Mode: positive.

Scan(id="S1", precursor_mz=284.1713, z="1+", data=[(110.0712,100,"C5H8N3+"),(156.0765,58,"C6H10N3O2+"),(84.0806,46,"C5H10N+"),(265.1840,4),(56.0498,4)])
Annotation: [M+H]+ of C12H21N5O3; probably lysylhistidine, NCCCCC(N)C(=O)NC(Cc1cnc[nH]1)C(=O)O or a near isomer. Class: Carboxylic acids and derivatives. tR 1056 s. CE 50.
Structure candidates for C12H21N5O3 [M+H]+, most likely first: lysylhistidine, NCCCCC(N)C(=O)NC(Cc1cnc[nH]1)C(=O)O 0.72; none of these 0.28

Scan(id="S2", precursor_mz=404.2498, z="1+", data=[(84.0808,100,"C5H10N+"),(129.1022,62,"C6H13N2O+"),(61.9294,26),(293.9607,24),(55.9545,22)])
Annotation: [M+H]+ of C17H33N5O6; a weak lead is lysylglutamyllysine, NCCCCC(N)C(=O)NC(CCC(=O)O)C(=O)NC(CCCCN)C(=O)O or something close to it. Class: Polypeptides. A better scan would help confirm this. tR 1057 s. CE 50.
Structure candidates for C17H33N5O6 [M+H]+, most likely first: lysylglutamyllysine, NCCCCC(N)C(=O)NC(CCC(=O)O)C(=O)NC(CCCCN)C(=O)O 0.60; glutamyllysyllysine, NCCCCC(NC(=O)C(CCCCN)NC(=O)C(N)CCC(=O)O)C(=O)O 0.04; none of these 0.36

Scan(id="S3", precursor_mz=187.1075, data=[(70.0650,100,"C4H8N+"),(88.1089,19),(86.9802,16),(86.9403,16)])
Annotation: C8H15N2O3+; most likely C8H14N2O3 as [M+H]+. No structure assigned. Class: Carboxylic acids and derivatives. tR 1057 s. CE 50.
Structure candidates for C8H14N2O3 [M+H]+, most likely first: Alanyl-proline, CC(N)C(=O)N1CCCC1C(=O)O 0.35; Methyl prolylglycinate, COC(=O)CNC(=O)C1CCCN1 0.05; none of these 0.60

Scan(id="S4", precursor_mz=265.1543, data=[(120.0807,100,"C8H10N+"),(72.0807,47,"C4H10N+"),(94.9963,16),(118.8565,16),(263.2769,14),(55.9054,12)])
Annotation: C14H21N2O3+; most likely C14H20N2O3 as [M+H]+. No structure assigned. Class: Carboxylic acids and derivatives. tR 1057 s. CE 50.
Structure candidates for C14H20N2O3 [M+H]+, most likely first: Valylphenylalanine, CC(C)C(N)C(=O)NC(Cc1ccccc1)C(=O)O 0.14; Phenylalanylvaline, CC(C)C(NC(=O)C(N)Cc1ccccc1)C(=O)O 0.07; none of these 0.79

Scan(id="S5", precursor_mz=103.1228, data=[(86.0963,100,"C5H12N+ (loss of NH3)"),(69.0698,11),(58.0648,6,"C3H8N+ (loss of C2H7N)"),(77.0389,5)])
Annotation: Likely Cadaverine, NCCCCCN (C5H14N2, [M+H]+). Class: Organonitrogen compounds. tR 1057 s. CE 50.
Structure candidates for C5H14N2 [M+H]+, most likely first: Cadaverine, NCCCCCN 0.75; none of these 0.25

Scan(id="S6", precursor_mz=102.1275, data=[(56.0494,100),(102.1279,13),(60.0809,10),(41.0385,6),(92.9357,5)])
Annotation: C6H16N+; most likely C6H15N as [M+H]+. No structure assigned. The spectrum may be mixed. tR 1057 s. CE 50.

Scan(id="S7", precursor_mz=245.1856, z="1+", data=[(86.0963,100,"C5H12N+"),(70.0650,15,"C4H8N+"),(69.0698,11,"C5H9+"),(120.0815,4,"C8H10N+")])
Annotation: [M+H]+ of C12H24N2O3; a weak lead is H-Leu-Ile-OH, CCC(C)C(NC(=O)C(N)CC(C)C)C(=O)O or something close to it. Class: Carboxylic acids and derivatives. tR 1058 s. CE 50.

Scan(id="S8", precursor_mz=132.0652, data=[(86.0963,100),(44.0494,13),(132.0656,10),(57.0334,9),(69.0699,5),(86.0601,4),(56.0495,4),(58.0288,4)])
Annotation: Ion formula C5H10NO3+; adduct and structure open. Much of the strong signal is not assigned to this ion. The spectrum may be mixed. tR 1058 s. CE 50.

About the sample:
Species: Escherichia coli
Instrument: Thermo Orbitrap Exploris 240
Treatment: untreated growth control
Material: culture supernatant
Time: 4 h
Strain: clinical isolate
Project: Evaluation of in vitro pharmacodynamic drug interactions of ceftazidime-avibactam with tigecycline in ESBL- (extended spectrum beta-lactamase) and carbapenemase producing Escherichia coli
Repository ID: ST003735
